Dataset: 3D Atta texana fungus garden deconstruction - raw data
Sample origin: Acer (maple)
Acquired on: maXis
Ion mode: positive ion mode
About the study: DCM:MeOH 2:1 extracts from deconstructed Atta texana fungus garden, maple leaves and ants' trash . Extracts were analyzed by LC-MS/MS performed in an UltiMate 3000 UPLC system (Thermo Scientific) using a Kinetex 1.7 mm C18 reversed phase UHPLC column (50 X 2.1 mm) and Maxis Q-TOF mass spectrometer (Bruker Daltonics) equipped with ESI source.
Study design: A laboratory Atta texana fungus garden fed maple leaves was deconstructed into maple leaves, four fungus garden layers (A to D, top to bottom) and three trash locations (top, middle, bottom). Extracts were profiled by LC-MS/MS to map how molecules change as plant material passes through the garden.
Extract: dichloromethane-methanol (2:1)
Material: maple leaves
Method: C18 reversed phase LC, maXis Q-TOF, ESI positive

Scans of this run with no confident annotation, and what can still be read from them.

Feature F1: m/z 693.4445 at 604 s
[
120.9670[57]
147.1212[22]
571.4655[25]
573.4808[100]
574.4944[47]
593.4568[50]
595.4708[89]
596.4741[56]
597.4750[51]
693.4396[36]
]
Likely the lipid PA 34:3 (C37H67O8P, [M+Na]+).

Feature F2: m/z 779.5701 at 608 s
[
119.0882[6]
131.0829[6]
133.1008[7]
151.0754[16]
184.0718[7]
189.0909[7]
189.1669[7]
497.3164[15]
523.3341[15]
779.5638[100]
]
Small ions: 133.1008 C10H13+. No confident formula. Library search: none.

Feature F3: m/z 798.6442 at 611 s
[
187.1507[4]
250.2517[6]
262.2532[100] = C18H32N+
263.2573[14]
280.2617[9]
356.3500[6]
600.5692[13]
602.5730[6] = C36H76NO5+ (C10H12O4 lost)
618.5802[7] = C40H76NO3+ (C6H12O6 lost)
619.5874[4]
]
C46H88NO9+; most likely C46H87NO9 as [M+H]+. No structure assigned. This scan alone may not settle the call.

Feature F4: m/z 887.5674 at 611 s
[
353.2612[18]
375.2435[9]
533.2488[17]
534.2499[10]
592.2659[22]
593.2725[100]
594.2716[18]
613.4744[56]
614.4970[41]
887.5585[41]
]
Ion formula probably C55H75N4O6+.

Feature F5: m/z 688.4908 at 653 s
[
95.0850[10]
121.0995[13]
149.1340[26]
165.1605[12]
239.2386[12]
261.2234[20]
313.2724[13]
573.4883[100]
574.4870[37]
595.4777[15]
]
Ion formula C37H71NO8P+; adduct and structure open.

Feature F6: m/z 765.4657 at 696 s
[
95.0865[17] = C7H11+
119.0898[9]
151.0751[8] = C9H11O2+
191.1122[9]
195.0025[100] = C3H9NaO6P+
201.1627[8]
203.1025[20]
298.2650[9]
572.4686[9]
593.4727[14] = C36H66O4P+ (C4H5NaO6 lost)
]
C40H71NaO10P+; most likely C40H71O10P as [M+Na]+. No structure assigned.

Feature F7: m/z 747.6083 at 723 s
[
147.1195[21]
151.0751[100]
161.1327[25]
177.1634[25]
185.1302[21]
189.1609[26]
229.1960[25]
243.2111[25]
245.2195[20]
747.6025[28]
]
Small ions: 161.1327 C12H17+. No confident formula. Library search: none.
